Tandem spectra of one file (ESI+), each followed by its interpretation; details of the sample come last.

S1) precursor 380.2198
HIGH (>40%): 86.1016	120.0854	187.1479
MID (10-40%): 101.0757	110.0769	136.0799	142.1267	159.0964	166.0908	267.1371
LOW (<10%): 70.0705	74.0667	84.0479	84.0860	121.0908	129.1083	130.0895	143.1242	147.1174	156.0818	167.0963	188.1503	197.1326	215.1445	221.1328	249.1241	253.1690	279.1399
The ion is C19H30N3O5+. A better scan would help confirm this. Retention time: 3.5 min.

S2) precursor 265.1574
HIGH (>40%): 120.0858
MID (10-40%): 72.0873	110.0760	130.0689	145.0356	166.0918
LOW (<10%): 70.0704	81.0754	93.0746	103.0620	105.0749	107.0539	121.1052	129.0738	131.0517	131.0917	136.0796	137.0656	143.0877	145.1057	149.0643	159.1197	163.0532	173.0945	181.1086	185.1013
The ion is C14H21N2O3+. Some main peaks are unassigned, so the spectrum may be mixed. Retention time: 3.4 min.

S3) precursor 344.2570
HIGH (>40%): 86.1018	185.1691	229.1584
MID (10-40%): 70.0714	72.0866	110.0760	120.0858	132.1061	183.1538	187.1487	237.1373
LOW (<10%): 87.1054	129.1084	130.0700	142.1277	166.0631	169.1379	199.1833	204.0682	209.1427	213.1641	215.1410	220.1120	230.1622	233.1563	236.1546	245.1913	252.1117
C17H34N3O4+; most likely C17H33N3O4 as [M+H]+. No structure assigned. Some main peaks are unassigned, so the spectrum may be mixed. Retention time: 3.4 min.

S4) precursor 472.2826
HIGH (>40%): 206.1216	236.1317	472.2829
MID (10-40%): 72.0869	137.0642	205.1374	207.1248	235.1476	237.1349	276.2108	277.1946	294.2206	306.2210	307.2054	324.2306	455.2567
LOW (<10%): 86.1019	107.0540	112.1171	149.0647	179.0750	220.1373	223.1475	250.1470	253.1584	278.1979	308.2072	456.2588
Tentative composition C26H38N3O5+. Retention time: 3.4 min.

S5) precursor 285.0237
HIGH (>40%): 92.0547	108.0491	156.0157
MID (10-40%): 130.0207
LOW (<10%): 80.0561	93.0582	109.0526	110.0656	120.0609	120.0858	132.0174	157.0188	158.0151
Likely Sulfachloropyridazine, Nc1ccc(S(=O)(=O)Nc2ccc(Cl)nn2)cc1 (C10H9ClN4O2S, [M+H]+). Some main peaks are unassigned, so the spectrum may be mixed. Retention time: 3.4 min.

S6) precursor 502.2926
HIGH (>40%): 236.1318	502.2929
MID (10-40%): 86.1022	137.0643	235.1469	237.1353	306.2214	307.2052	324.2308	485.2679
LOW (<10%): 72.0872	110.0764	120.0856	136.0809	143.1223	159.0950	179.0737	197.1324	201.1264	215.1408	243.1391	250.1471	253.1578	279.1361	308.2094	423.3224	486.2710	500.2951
Tentative composition C27H40N3O6+. Confidence 0.60. Retention time: 3.5 min.
Structure candidates for C27H39N3O6 [M+H]+, most likely first: COc1cc(CCC(=O)NCCCN(CCCCN)C(=O)CCc2ccc(O)c(OC)c2)ccc1O (in silico) (0.09); COc1cc(CCC(=O)NCCCCNCCCNC(=O)CCc2ccc(O)c(OC)c2)ccc1O (in silico) (0.04); something else (0.87)
Fragment ions: 502.2929: C27H40N3O6+ precursor; 485.2679: C27H37N2O6+ (loss of NH3); 324.2308: C17H30N3O3+; 279.1361: C14H19N2O4+; 253.1578: C13H21N2O3+; 250.1471: C14H20NO3+; 243.1391: C16H19O2+; 236.1318: C16H16N2+•; 235.1469: C13H19N2O2+; 197.1324: C15H17+

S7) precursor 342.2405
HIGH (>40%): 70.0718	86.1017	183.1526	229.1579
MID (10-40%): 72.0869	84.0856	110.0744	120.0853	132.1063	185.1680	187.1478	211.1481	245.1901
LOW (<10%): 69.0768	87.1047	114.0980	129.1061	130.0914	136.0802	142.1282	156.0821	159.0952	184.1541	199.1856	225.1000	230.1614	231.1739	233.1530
C17H32N3O4+; most likely C17H31N3O4 as [M+H]+. No structure assigned. Some main peaks are unassigned, so the spectrum may be mixed. Retention time: 3.4 min.

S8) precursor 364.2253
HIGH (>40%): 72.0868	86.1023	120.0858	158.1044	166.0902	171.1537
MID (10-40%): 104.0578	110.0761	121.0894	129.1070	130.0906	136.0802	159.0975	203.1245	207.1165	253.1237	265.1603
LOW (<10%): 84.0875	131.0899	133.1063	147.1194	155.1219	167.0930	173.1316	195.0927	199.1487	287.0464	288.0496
Tentative composition C19H30N3O4+. A better scan would help confirm this. Some main peaks are unassigned, so the spectrum may be mixed. Retention time: 3.4 min.

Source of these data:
Sample origin: Mus musculus
Acquired on: impact
Study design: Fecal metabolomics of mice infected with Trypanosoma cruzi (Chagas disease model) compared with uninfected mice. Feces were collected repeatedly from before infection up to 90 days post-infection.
Sample: method: LC-MS C18 positive ESI, maXis Impact; latitude and longitude as deposited: 32.84 N, 117.26 W; extract: 50% methanol; infection phase: post; time: day 24 post-infection; material: feces; treatment: Trypanosoma cruzi infection (CL+Luc); health: Chagas disease (infected)
